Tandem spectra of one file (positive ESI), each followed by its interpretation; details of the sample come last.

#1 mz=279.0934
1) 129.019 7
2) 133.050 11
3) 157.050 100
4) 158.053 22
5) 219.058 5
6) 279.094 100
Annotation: Best ion formula, uncertain: C18H16OP+. Some main peaks are unassigned, so the spectrum may be mixed. Observed at 280 s.

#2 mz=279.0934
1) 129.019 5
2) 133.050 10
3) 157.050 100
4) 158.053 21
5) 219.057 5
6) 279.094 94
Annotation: Best ion formula, uncertain: C18H16OP+. Some main peaks are unassigned, so the spectrum may be mixed. Observed at 378 s.

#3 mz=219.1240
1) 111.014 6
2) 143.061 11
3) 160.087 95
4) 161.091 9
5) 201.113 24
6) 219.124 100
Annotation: Neutral losses: H2O to 201.113. Low-mass fragments fit 160.087 C9H10N3+, 143.061 C9H7N2+. No confident formula. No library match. Observed at 412 s.

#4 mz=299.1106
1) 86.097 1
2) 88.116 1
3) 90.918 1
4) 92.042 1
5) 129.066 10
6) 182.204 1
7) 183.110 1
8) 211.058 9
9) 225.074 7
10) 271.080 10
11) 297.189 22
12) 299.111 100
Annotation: Composition C12H20NaO7+; not identified further. Observed at 395 s.

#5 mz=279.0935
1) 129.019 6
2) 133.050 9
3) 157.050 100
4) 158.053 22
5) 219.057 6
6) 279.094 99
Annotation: Best ion formula, uncertain: C18H16OP+. Some main peaks are unassigned, so the spectrum may be mixed. Observed at 400 s.

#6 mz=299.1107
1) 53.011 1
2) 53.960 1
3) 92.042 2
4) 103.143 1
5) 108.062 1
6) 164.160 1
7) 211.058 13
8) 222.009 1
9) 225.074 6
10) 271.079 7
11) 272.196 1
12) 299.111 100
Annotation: Tentatively Triethyl citrate, CCOC(=O)CC(O)(CC(=O)OCC)C(=O)OCC (C12H20O7, [M+Na]+). Likely class: Carboxylic acids and derivatives. A better scan would help confirm this. Estimated probability 0.52. Observed at 242 s.
Peak formulas, by exact mass: 299.111 C12H20NaO7+ precursor; 271.079 C10H16NaO7+ (C2H4 lost); 225.074 C9H14NaO5+ (C3H6O2 lost); 211.058 C8H12NaO5+ (C4H8O2 lost)
Structure candidates for C12H20O7 [M+Na]+, most likely first: Triethyl citrate, CCOC(=O)CC(O)(CC(=O)OCC)C(=O)OCC 0.52; none of these 0.48

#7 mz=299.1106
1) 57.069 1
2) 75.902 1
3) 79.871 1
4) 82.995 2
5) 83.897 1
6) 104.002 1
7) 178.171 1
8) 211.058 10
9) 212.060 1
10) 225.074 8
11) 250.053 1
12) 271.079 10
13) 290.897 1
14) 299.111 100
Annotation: Tentatively Triethyl citrate, CCOC(=O)CC(O)(CC(=O)OCC)C(=O)OCC (C12H20O7, [M+Na]+). Likely class: Carboxylic acids and derivatives. A better scan would help confirm this. Estimated probability 0.64. Observed at 319 s.
Peak formulas, by exact mass: 299.111 C12H20NaO7+ precursor; 271.079 C10H16NaO7+ (C2H4 lost); 225.074 C9H14NaO5+ (C3H6O2 lost); 211.058 C8H12NaO5+ (C4H8O2 lost)
Structure candidates for C12H20O7 [M+Na]+, most likely first: Triethyl citrate, CCOC(=O)CC(O)(CC(=O)OCC)C(=O)OCC 0.64; none of these 0.36

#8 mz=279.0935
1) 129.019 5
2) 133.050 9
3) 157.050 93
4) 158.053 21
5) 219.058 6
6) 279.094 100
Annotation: Best ion formula, uncertain: C18H16OP+. Some main peaks are unassigned, so the spectrum may be mixed. Observed at 313 s.

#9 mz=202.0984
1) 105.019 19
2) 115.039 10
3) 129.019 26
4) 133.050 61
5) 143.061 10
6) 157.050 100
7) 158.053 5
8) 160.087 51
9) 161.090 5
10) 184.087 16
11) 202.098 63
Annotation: Neutral losses: H2O to 184.087, C2H2O to 160.087. Low-mass fragments fit 160.087 C9H10N3+, 143.061 C9H7N2+. No confident formula. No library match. Observed at 388 s.

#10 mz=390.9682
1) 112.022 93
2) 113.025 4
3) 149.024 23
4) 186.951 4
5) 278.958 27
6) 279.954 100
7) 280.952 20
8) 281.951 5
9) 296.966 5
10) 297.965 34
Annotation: Likely inorganic or metal-containing ion. Estimated probability 0.80. Observed at 208 s.

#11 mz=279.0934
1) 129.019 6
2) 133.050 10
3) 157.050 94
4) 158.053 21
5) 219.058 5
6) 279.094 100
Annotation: Best ion formula, uncertain: C18H16OP+. Some main peaks are unassigned, so the spectrum may be mixed. Observed at 345 s.

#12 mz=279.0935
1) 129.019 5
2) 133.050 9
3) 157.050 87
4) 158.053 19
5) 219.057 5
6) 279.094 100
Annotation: Best ion formula, uncertain: C18H16OP+. Some main peaks are unassigned, so the spectrum may be mixed. Observed at 258 s.

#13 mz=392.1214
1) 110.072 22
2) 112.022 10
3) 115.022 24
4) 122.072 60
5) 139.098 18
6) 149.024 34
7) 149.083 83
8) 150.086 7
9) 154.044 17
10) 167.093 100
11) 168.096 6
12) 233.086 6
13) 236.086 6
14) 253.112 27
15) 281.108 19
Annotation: Low-mass fragments fit 167.093 C7H11N4O+, 149.083 C7H9N4+, 139.098 C6H11N4+, 122.072 C6H8N3+, 110.072 C5H8N3+. Commonly read as 110.072 (histidine immonium), though other structures fit. Candidate ion formulas, none certain: C16H18N5O7+ 0.19. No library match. Observed at 415 s.

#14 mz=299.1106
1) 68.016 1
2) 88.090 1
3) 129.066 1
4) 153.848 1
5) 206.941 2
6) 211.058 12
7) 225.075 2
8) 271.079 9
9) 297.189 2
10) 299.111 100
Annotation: [M+Na]+ of C12H20O7, probably Triethyl citrate, CCOC(=O)CC(O)(CC(=O)OCC)C(=O)OCC. Likely class: Carboxylic acids and derivatives. Estimated probability 0.90. Observed at 374 s.
Peak formulas, by exact mass: 299.111 C12H20NaO7+ precursor; 271.079 C10H16NaO7+ (C2H4 lost); 225.075 C9H14NaO5+ (C3H6O2 lost); 211.058 C8H12NaO5+ (C4H8O2 lost)
Structure candidates for C12H20O7 [M+Na]+, most likely first: Triethyl citrate, CCOC(=O)CC(O)(CC(=O)OCC)C(=O)OCC 0.90; none of these 0.10

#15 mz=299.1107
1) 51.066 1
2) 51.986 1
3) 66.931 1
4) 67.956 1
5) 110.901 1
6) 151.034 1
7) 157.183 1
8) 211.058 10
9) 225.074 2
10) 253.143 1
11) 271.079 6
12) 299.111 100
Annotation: [M+Na]+ of C12H20O7; probably Triethyl citrate, CCOC(=O)CC(O)(CC(=O)OCC)C(=O)OCC or a near isomer. Likely class: Carboxylic acids and derivatives. A better scan would help confirm this. Estimated probability 0.81. Observed at 286 s.
Peak formulas, by exact mass: 299.111 C12H20NaO7+ precursor; 271.079 C10H16NaO7+ (C2H4 lost); 225.074 C9H14NaO5+ (C3H6O2 lost); 211.058 C8H12NaO5+ (C4H8O2 lost)
Structure candidates for C12H20O7 [M+Na]+, most likely first: Triethyl citrate, CCOC(=O)CC(O)(CC(=O)OCC)C(=O)OCC 0.31; none of these 0.69

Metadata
Organism or sample type: Homo sapiens
MS platform: Q Exactive
Treatment: Propionate
Time: 0.16 h
Material: cultured cells
Title: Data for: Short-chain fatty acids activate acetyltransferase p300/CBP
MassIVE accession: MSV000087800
